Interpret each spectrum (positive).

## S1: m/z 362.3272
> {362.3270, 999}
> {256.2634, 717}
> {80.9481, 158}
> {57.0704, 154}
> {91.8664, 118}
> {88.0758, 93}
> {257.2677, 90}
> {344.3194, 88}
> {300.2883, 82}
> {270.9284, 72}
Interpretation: Candidate ion formulas, none certain: C20H44NO4+, score 0.90. If right, neutral C20H43NO4, [M+H]+. Assuming C20H44NO4+: assigned ions: 256.2634 C16H34NO+, 57.0704 C4H9+. Retention 5.1 min.

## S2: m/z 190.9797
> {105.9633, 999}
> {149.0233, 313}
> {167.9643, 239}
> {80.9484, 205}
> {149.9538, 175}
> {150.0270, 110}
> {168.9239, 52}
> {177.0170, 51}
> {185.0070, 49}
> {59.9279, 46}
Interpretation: Reads as inorganic or metal-containing ion. Retention 7.2 min.

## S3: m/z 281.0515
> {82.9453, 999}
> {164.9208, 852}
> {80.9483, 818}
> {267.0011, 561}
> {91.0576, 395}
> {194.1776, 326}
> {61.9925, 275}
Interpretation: Reads as inorganic or metal-containing ion. Retention 7.5 min.

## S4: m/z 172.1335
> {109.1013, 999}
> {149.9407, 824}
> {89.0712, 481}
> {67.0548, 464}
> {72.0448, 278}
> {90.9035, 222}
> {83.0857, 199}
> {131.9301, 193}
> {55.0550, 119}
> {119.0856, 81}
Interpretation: Fragment formulas: 109.1013 C8H13+, 67.0548 C5H7+. Ion C9H18NO2+, likely [M+H]+ of C9H17NO2; structure open. Retention 8.3 min.

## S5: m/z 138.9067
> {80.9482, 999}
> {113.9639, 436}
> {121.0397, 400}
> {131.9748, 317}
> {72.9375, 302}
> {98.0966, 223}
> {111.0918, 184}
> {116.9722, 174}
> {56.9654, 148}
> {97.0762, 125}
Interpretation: Reads as inorganic or metal-containing ion. Retention 8.3 min.

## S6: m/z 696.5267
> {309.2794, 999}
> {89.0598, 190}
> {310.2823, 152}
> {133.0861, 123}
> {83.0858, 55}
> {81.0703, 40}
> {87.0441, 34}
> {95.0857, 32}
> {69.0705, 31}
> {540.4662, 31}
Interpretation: Main product ions: 309.2794 C20H37O2+, 133.0861 C6H13O3+, 89.0598 C4H9O2+, 83.0858 C6H11+. [M+NH4]+ of C36H70O11; a weak lead is CCCCCCCCC=CCCCCCCCC(=O)OCCOCCOCCOCCOCCOCCOCCOCCOCCO or something close to it. Retention 8.7 min.
Ranked candidates for C36H70O11 [M+NH4]+: CCCCCCCCC=CCCCCCCCC(=O)OCCOCCOCCOCCOCCOCCOCCOCCOCCO, p=0.38 | something else, p=0.62

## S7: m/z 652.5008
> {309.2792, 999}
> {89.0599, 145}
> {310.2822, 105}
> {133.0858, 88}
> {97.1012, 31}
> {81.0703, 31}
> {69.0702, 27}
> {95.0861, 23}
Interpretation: [M+NH4]+ of C34H66O10; a weak lead is CCCCCCCCC=CCCCCCCCC(=O)OCCOCCOCCOCCOCCOCCOCCOCCO or something close to it. Retention 8.7 min.
Ranked candidates for C34H66O10 [M+NH4]+: CCCCCCCCC=CCCCCCCCC(=O)OCCOCCOCCOCCOCCOCCOCCOCCO, p=0.35 | something else, p=0.65

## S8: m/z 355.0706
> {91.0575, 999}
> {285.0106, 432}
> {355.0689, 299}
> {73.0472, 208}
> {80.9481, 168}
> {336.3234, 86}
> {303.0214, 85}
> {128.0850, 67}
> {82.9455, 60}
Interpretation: Reads as siloxane background ion. Retention 8.8 min.

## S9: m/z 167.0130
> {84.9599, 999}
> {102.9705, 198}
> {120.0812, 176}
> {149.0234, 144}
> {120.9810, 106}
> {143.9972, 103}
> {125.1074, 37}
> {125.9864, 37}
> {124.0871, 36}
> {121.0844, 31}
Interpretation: Reads as calcium adduct ion (CaC5H7N2O2+). Retention 8.8 min.

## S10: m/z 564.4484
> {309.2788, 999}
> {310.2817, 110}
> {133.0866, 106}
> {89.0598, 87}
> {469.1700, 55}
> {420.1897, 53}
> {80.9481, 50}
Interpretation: [M+NH4]+ of C30H58O8; probably CCCCCCCCC=CCCCCCCCC(=O)OCCOCCOCCOCCOCCOCCO or a near isomer. Retention 8.8 min.
Ranked candidates for C30H58O8 [M+NH4]+: CCCCCCCCC=CCCCCCCCC(=O)OCCOCCOCCOCCOCCOCCO, p=0.71 | something else, p=0.29

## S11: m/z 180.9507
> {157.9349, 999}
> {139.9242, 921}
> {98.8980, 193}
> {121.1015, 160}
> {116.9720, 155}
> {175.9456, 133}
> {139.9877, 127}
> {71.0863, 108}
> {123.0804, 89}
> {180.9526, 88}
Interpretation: Reads as inorganic or metal-containing ion. Retention 8.9 min.

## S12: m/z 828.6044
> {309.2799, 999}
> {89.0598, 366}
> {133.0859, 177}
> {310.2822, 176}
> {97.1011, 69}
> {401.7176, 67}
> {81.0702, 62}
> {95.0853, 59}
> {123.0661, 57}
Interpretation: Main product ions: 309.2799 C20H37O2+, 133.0859 C6H13O3+, 97.1011 C7H13+, 95.0853 C7H11+, 89.0598 C4H9O2+, 81.0702 C6H9+. [M+NH4]+ of C42H82O14; a weak lead is CCCCCCCCC=CCCCCCCCC(=O)OCCOCCOCCOCCOCCOCCOCCOCCOCCOCCOCCOCCO or something close to it. Retention 9.0 min.
Ranked candidates for C42H82O14 [M+NH4]+: CCCCCCCCC=CCCCCCCCC(=O)OCCOCCOCCOCCOCCOCCOCCOCCOCCOCCOCCOCCO, p=0.39 | something else, p=0.61

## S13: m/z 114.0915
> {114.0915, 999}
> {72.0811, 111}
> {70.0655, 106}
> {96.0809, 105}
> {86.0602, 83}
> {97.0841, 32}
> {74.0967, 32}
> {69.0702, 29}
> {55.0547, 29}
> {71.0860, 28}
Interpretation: Neutral losses: H2O to 96.0809, C2H4 to 86.0602, C2H2O to 72.0811, CH3NO to 69.0702. Ion C6H12NO+, likely [M+H]+ of C6H11NO; structure open. A better scan would help confirm this. Retention 9.1 min.

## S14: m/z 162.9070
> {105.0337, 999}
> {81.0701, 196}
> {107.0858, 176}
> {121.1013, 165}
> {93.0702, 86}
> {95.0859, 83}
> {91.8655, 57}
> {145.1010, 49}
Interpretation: Unassigned. Retention 9.1 min.

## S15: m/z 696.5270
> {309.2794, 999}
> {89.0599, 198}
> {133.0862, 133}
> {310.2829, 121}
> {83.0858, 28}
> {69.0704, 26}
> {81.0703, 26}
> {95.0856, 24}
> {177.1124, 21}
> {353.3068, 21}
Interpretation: Fragment formulas: 309.2794 C20H37O2+, 133.0862 C6H13O3+, 89.0599 C4H9O2+. [M+NH4]+ of C36H70O11; a weak lead is CCCCCCCCC=CCCCCCCCC(=O)OCCOCCOCCOCCOCCOCCOCCOCCOCCO or something close to it. Retention 9.2 min.
Ranked candidates for C36H70O11 [M+NH4]+: CCCCCCCCC=CCCCCCCCC(=O)OCCOCCOCCOCCOCCOCCOCCOCCOCCO, p=0.38 | something else, p=0.62

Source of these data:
MS platform: Q Exactive
Treatment: iron added
Run type: standard
Study: Cheese culture extracts 20190516
